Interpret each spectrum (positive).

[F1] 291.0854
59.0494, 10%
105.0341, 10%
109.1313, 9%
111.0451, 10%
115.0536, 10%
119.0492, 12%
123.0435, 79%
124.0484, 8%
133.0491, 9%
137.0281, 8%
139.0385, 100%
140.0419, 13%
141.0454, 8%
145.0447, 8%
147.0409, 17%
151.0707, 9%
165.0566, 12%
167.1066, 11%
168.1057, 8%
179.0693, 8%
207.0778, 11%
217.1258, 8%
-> [M+H]+ of C15H14O6; a weak lead is epicatechin, Oc1cc(O)c2c(c1)OC(c1ccc(O)c(O)c1)C(O)C2 or something close to it. Class: Flavonoids. tR 2.5 min.
Assigned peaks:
m/z 59.0494 C3H7O+
m/z 105.0341 C7H5O+ loss of C8H10O5
m/z 115.0536 C9H7+ loss of C6H8O6
m/z 119.0492 C8H7O+ loss of C7H8O5
m/z 123.0435 C7H7O2+ loss of C8H8O4
m/z 133.0491 C5H9O4+ loss of C10H6O2
m/z 139.0385 C7H7O3+ loss of C8H8O3
m/z 179.0693 C10H11O3+ loss of C5H4O3
Structure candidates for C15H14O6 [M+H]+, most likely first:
epicatechin, Oc1cc(O)c2c(c1)OC(c1ccc(O)c(O)c1)C(O)C2, p=26%
none of these, p=74%

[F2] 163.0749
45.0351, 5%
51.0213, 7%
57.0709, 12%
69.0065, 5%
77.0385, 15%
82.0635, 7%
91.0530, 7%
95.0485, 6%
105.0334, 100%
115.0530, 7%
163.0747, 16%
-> [M+H]+ of C10H10O2; best candidate, uncertain: Benzoylacetone, CC(=O)CC(=O)c1ccccc1. tR 3.3 min.
Assigned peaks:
m/z 77.0385 C6H5+ loss of C4H6O2
m/z 91.0530 C7H7+ loss of C3H4O2
m/z 95.0485 C6H7O+ loss of C4H4O
m/z 105.0334 C7H5O+ loss of C3H6O
m/z 115.0530 C9H7+ loss of CH4O2
m/z 163.0747 C10H11O2+ precursor
Structure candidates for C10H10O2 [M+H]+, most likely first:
Benzoylacetone, CC(=O)CC(=O)c1ccccc1, p=68%
Allyl benzoate, C=CCOC(=O)c1ccccc1, p=9%
none of these, p=23%

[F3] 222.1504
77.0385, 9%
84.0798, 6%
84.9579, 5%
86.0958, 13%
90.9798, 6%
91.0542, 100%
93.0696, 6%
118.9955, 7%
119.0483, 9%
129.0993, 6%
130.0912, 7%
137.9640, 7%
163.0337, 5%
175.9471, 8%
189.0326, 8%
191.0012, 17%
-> Ranked ion formulas (unconfirmed): C10H24NO2S+ 0.20. Fragments with one fitting formula: 93.0696 C7H9+, 91.0542 C7H7+, 86.0958 C5H12N+, 77.0385 C6H5+. tR 9.6 min.

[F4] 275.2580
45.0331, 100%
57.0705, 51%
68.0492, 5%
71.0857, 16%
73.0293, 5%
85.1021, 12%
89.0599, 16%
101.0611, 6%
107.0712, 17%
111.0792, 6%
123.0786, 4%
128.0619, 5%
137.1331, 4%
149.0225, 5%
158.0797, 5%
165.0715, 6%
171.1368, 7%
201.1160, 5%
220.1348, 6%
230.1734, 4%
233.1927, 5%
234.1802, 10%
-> C16H35O3+; most likely C16H34O3 as [M+H]+. No structure assigned. Class: Organooxygen compounds. tR 12.5 min.
Assigned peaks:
m/z 45.0331 C2H5O+
m/z 57.0705 C4H9+
m/z 71.0857 C5H11+
m/z 111.0792 C7H11O+ loss of C9H24O2
Structure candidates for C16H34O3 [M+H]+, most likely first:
2-(2-dodecoxyethoxy)ethanol, CCCCCCCCCCCCOCCOCCO, p=43%
none of these, p=57%

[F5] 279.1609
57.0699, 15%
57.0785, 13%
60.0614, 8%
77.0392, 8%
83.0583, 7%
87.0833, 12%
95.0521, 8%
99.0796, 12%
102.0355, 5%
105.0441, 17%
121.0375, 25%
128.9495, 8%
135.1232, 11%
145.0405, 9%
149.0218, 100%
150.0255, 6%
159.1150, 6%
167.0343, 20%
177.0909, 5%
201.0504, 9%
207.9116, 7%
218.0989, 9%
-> Fragments with one fitting formula: 105.0441 C6H5N2+, 77.0392 C6H5+, 57.0699 C4H9+. tR 15.0 min.

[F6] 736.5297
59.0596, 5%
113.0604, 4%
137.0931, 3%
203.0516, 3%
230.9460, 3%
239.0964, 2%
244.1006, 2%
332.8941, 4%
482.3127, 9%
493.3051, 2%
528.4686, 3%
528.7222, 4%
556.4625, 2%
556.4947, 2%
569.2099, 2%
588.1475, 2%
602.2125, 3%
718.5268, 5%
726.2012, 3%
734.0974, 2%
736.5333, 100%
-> Fragments with one fitting formula: 113.0604 C6H9O2+, 59.0596 C2H7N2+. tR 15.2 min.

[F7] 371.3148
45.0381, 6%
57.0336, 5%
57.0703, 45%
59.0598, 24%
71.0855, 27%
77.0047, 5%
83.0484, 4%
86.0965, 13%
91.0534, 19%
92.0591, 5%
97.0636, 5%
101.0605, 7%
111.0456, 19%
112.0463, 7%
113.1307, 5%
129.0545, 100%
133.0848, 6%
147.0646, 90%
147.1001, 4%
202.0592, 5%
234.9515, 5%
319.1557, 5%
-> Fragments with one fitting formula: 129.0545 C6H9O3+, 91.0534 C7H7+, 86.0965 C5H12N+, 71.0855 C5H11+, 59.0598 C2H7N2+, 57.0703 C4H9+, 57.0336 C3H5O+. tR 16.5 min.

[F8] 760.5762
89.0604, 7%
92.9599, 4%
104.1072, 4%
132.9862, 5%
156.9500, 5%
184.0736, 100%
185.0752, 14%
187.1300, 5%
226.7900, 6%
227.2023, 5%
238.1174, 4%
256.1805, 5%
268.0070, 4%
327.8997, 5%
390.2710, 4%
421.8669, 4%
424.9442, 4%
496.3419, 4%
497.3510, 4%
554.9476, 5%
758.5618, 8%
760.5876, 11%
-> Probably PC 34:2, C42H80NO8P, as [M+H]+. What was isolated is the M+2 isotope of that ion. tR 16.7 min.

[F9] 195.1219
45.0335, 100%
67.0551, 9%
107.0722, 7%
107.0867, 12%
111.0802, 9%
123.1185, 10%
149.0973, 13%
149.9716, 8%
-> C8H19O5+; most likely C8H18O5 as [M+H]+. No structure assigned. tR 16.7 min.
Assigned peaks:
m/z 45.0335 C2H5O+ loss of C6H14O4
m/z 111.0802 C7H11O+ loss of CH8O4

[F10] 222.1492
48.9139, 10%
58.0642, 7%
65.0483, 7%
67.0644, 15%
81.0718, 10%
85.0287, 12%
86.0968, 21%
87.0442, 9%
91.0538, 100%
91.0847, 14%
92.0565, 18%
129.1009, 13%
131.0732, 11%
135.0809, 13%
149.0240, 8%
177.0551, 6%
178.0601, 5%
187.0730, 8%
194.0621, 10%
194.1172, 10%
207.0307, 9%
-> Ion formula probably C13H20NO2+. tR 16.9 min.
Assigned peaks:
m/z 58.0642 C3H8N+ loss of C10H12O2
m/z 85.0287 C4H5O2+ loss of C9H15N
m/z 86.0968 C5H12N+ loss of C8H8O2
m/z 87.0442 C4H7O2+ loss of C9H13N
m/z 91.0538 C7H7+ loss of C6H13NO2
m/z 131.0732 C9H9N+•
m/z 135.0809 C9H11O+ loss of C4H9NO
m/z 194.1172 C11H16NO2+ loss of C2H4

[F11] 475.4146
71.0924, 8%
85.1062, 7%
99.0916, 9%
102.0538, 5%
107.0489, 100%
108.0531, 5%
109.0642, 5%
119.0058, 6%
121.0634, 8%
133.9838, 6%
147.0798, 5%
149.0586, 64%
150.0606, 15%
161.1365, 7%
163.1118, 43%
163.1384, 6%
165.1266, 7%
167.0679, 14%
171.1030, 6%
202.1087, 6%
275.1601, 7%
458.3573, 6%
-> [M+H]+ of C31H54O3; a weak lead is octadecyl 3-(3-tert-butyl-4-hydroxyphenyl)propanoate, CCCCCCCCCCCCCCCCCCOC(=O)CCc1ccc(O)c(C(C)(C)C)c1 or something close to it. Class: Fatty Acyls. A better scan would help confirm this. tR 17.0 min.
Assigned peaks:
m/z 107.0489 C7H7O+
m/z 109.0642 C7H9O+
m/z 121.0634 C8H9O+
m/z 147.0798 C10H11O+
m/z 149.0586 C9H9O2+
m/z 163.1118 C11H15O+
m/z 165.1266 C11H17O+
Structure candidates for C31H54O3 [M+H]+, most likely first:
octadecyl 3-(3-tert-butyl-4-hydroxyphenyl)propanoate, CCCCCCCCCCCCCCCCCCOC(=O)CCc1ccc(O)c(C(C)(C)C)c1, p=50%
octadecyl 3-(3-butyl-4-hydroxyphenyl)propanoate, CCCCCCCCCCCCCCCCCCOC(=O)CCc1ccc(O)c(CCCC)c1, p=4%
octadecyl 3-(2-tert-butyl-4-hydroxyphenyl)propanoate, CCCCCCCCCCCCCCCCCCOC(=O)CCc1ccc(O)cc1C(C)(C)C, p=3%
none of these, p=43%

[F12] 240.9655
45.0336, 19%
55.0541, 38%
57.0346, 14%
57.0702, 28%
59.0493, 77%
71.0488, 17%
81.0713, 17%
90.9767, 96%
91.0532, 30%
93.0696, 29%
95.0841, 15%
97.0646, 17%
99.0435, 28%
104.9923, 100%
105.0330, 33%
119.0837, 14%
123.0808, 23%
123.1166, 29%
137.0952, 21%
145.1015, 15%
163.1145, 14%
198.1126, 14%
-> Unknown. tR 21.6 min.

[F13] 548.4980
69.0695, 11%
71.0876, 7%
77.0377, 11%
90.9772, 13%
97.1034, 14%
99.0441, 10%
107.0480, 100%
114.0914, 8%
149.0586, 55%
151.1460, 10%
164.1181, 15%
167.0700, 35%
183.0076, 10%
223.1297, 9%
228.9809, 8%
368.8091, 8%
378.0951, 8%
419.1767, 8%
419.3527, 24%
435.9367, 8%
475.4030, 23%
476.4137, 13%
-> Ion formula probably C35H66NO3+. A better scan would help confirm this. tR 21.8 min.
Assigned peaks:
m/z 69.0695 C5H9+
m/z 77.0377 C6H5+
m/z 99.0441 C5H7O2+
m/z 107.0480 C7H7O+
m/z 149.0586 C9H9O2+
m/z 164.1181 C11H16O+•
m/z 167.0700 C9H11O3+
m/z 419.3527 C27H47O3+ loss of C8H19N
Structure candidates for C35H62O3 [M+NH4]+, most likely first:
Irganox 1076, CCCCCCCCCCCCCCCCCCOC(=O)CCc1cc(C(C)(C)C)c(O)c(C(C)(C)C)c1, p=20%
hexacosyl 3-(4-hydroxyphenyl)propanoate, CCCCCCCCCCCCCCCCCCCCCCCCCCOC(=O)CCc1ccc(O)cc1, p=6%
3-(4-hydroxyphenyl)propyl hexacosanoate, CCCCCCCCCCCCCCCCCCCCCCCCCC(=O)OCCCc1ccc(O)cc1, p=4%
none of these, p=70%

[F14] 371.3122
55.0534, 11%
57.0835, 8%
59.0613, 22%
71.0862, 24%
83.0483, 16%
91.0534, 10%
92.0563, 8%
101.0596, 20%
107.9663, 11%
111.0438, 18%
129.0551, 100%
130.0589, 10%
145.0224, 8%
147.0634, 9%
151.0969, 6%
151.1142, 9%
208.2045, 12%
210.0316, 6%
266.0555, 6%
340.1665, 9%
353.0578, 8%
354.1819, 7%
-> Ion formula probably C22H43O4+. A better scan would help confirm this. tR 25.0 min.
Assigned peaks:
m/z 55.0534 C4H7+
m/z 71.0862 C5H11+
m/z 83.0483 C5H7O+
m/z 91.0534 C7H7+
m/z 101.0596 C5H9O2+
m/z 111.0438 C6H7O2+
m/z 129.0551 C6H9O3+
m/z 151.0969 C6H15O4+

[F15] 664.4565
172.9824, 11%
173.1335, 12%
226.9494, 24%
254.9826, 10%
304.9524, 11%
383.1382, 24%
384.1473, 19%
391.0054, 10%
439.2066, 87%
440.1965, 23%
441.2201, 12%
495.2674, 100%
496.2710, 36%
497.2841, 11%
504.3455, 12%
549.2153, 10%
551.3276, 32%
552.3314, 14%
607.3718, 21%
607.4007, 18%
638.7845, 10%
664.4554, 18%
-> [M+H]+ of C42H63O4P, probably Tris(2,4-di-tert-butylphenyl)phosphate, CC(C)(C)c1ccc(OP(=O)(Oc2ccc(C(C)(C)C)cc2C(C)(C)C)Oc2ccc(C(C)(C)C)cc2C(C)(C)C)c(C(C)(C)C)c1. Class: Organic phosphoric acids and derivatives. What was isolated is the M+1 isotope of that ion. tR 26.0 min.

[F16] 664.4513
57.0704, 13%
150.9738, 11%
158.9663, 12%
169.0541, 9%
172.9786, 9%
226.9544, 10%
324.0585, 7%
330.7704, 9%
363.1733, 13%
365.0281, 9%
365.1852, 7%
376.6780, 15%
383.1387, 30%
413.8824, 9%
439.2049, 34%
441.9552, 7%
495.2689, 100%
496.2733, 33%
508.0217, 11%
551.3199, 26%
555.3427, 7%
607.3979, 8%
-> Ion formula probably C42H64O4P+. What was isolated is the M+1 isotope of that ion. tR 26.5 min.

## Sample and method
Organism: Nepenthes x ventrata
Mass spectrometer: Bruker Daltonics maXis series
Preparation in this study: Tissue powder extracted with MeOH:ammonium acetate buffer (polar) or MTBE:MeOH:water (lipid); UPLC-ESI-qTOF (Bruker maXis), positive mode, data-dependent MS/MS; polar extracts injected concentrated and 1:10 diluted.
Treatment: untreated (no prey)
Material: pitcher tissue
Method: diluted 1:10 injection, positive mode
Time: 0 h
Extract: non-polar (MTBE)
Study: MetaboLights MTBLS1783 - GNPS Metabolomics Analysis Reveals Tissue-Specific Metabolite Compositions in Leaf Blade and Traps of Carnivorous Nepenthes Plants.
